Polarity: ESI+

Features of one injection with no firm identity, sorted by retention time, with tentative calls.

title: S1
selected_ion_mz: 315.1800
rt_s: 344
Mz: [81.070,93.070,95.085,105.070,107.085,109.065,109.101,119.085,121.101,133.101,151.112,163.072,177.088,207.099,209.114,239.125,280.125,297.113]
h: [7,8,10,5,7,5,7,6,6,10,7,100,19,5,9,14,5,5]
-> Ion formula probably C16H27O6+. Another ion of the same compound would help confirm this. Some main peaks are unassigned, so the spectrum may be mixed.

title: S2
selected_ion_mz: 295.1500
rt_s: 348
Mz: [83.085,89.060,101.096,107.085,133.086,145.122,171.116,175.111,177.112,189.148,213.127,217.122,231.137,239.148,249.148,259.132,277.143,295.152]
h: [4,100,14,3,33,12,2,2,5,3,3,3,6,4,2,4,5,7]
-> Low-mass fragments fit 145.122 C8H17O2+, 101.096 C6H13O+, 89.060 C4H9O2+. Often a marker: 89.060 (polyethylene glycol unit); isomers are possible.

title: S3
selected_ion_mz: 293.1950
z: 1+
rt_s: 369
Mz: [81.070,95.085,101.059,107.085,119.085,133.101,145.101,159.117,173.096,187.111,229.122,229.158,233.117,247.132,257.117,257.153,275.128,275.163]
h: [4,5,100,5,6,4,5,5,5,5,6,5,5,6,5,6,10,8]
label: ["C6H9+","C7H11+","C5H9O2+","C8H11+","C9H11+",null,null,"C12H15+",null,null,null,null,null,null,null,null,null,null]
-> C14H29O6+; most likely C14H28O6 as [M+H]+. No structure assigned.

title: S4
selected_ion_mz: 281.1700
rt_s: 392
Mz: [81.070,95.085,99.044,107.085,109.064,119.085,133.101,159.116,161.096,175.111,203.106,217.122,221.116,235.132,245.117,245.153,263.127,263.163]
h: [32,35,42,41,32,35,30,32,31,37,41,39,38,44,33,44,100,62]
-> Low-mass fragments fit 119.085 C9H11+, 95.085 C7H11+, 81.070 C6H9+.

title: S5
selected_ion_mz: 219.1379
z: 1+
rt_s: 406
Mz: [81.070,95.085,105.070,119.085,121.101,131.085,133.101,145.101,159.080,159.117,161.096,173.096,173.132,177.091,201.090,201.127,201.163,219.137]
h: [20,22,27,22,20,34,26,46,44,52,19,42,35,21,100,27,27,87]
label: ["C6H9+","C7H11+","C8H9+","C9H11+",null,"C10H11+",null,null,"C11H11O+","C12H15+","C11H13O+","C12H13O+","C13H17+","C11H13O2+",null,"C14H17O+",null,"C14H19O2+ (precursor)"]
-> The ion is C14H19O2+.

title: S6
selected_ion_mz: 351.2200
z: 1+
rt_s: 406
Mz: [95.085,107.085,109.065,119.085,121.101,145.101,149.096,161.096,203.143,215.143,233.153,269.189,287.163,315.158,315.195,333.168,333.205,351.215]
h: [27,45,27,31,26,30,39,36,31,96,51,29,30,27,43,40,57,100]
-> Low-mass fragments fit 149.096 C10H13O+, 119.085 C9H11+, 109.065 C7H9O+, 107.085 C8H11+, 95.085 C7H11+.

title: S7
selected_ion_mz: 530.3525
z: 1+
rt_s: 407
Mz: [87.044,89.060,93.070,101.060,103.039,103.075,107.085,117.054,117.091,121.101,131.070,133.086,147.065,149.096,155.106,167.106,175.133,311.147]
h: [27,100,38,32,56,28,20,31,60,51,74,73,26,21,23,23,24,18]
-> Low-mass fragments fit 155.106 C9H15O2+, 149.096 C10H13O+, 147.065 C6H11O4+, 131.070 C6H11O3+, 117.091 C6H13O2+, 117.054 C5H9O3+, 107.085 C8H11+, 103.075 C5H11O2+, 103.039 C4H7O3+, 101.060 C5H9O2+, 93.070 C7H9+, 89.060 C4H9O2+, 87.044 C4H7O2+. Often a marker: 89.060 (polyethylene glycol unit); isomers are possible. Candidate ion formulas, none certain: C24H52NO11+ (96% of fragment height).

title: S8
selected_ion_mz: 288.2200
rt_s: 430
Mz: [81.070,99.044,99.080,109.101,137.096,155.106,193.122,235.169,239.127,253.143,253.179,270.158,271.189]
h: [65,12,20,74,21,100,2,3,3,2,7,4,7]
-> Low-mass fragments fit 109.101 C8H13+, 81.070 C6H9+.

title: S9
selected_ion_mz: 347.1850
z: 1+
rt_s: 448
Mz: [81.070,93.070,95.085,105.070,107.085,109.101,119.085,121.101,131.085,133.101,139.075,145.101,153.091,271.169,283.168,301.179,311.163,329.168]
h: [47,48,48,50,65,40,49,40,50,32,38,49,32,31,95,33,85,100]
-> Neutral losses: 2 H2O to 311.163, CH2O2 to 301.179, CH2O2 + H2O to 283.168. Low-mass fragments fit 153.091 C9H13O2+, 139.075 C8H11O2+, 131.085 C10H11+, 119.085 C9H11+, 109.101 C8H13+, 107.085 C8H11+, 105.070 C8H9+, 95.085 C7H11+, 93.070 C7H9+, 81.070 C6H9+.

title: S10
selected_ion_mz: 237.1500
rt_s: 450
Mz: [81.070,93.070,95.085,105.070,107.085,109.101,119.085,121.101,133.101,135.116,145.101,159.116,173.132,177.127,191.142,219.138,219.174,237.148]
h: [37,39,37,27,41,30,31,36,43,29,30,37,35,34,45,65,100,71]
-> Neutral losses: H2O to 219.138. Low-mass fragments fit 173.132 C13H17+, 159.116 C12H15+, 135.116 C10H15+, 119.085 C9H11+, 109.101 C8H13+, 107.085 C8H11+, 105.070 C8H9+, 95.085 C7H11+, 93.070 C7H9+, 81.070 C6H9+.

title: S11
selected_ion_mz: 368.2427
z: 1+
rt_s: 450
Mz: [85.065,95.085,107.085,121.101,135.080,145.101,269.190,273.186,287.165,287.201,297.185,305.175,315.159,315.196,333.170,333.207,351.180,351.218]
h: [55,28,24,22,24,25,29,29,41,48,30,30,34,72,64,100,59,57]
label: ["C5H9O+","C7H11+","C8H11+",null,"C9H11O+",null,"C19H25O+",null,null,"C19H27O2+","C20H25O2+",null,null,null,null,null,null,null]
-> C20H34NO5+; most likely C20H30O5 as [M+NH4]+. No structure assigned.

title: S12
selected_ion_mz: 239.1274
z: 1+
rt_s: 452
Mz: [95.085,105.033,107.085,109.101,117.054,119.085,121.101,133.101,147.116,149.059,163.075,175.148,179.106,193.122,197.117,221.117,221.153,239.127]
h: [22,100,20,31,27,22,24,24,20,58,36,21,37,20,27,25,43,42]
label: ["C7H11+","C7H5O+","C8H11+","C8H13+","C5H9O3+","C9H11+",null,null,"C11H15+","C9H9O2+","C10H11O2+",null,"C11H15O2+","C12H17O2+","C11H17O3+","C13H17O3+",null,"C13H19O4+ (precursor)"]
-> C13H19O4+; most likely C13H18O4 as [M+H]+. No structure assigned.

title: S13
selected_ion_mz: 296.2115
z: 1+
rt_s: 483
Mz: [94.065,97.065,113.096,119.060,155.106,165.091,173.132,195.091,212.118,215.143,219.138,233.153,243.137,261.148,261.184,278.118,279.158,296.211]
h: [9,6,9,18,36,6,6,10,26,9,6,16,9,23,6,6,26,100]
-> C19H26N3+; most likely C19H25N3 as [M+H]+. No structure assigned.

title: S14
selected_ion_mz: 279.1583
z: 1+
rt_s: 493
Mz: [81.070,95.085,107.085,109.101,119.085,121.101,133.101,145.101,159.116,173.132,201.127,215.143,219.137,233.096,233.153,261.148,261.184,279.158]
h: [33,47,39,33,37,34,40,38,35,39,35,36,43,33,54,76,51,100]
label: ["C6H9+","C7H11+","C8H11+","C8H13+","C9H11+",null,null,null,"C12H15+","C13H17+","C14H17O+","C15H19O+","C14H19O2+",null,"C15H21O2+","C16H21O3+",null,"C16H23O4+ (precursor)"]
-> C16H23O4+; most likely C16H22O4 as [M+H]+. No structure assigned. A better scan would help confirm this.

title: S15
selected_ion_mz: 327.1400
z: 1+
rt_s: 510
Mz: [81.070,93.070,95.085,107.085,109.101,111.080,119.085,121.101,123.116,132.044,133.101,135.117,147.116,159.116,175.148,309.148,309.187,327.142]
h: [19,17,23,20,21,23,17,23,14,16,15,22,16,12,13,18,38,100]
label: ["C6H9+","C7H9+","C7H11+","C8H11+","C8H13+","C7H11O+","C9H11+",null,"C9H15+",null,null,"C10H15+","C11H15+","C12H15+","C13H19+",null,null,"C14H24NaO7+ (precursor)"]
-> C14H24NaO7+; most likely C14H24O7 as [M+Na]+. No structure assigned. Likely class: Carboxylic acids and derivatives. Another ion of the same compound would help confirm this.
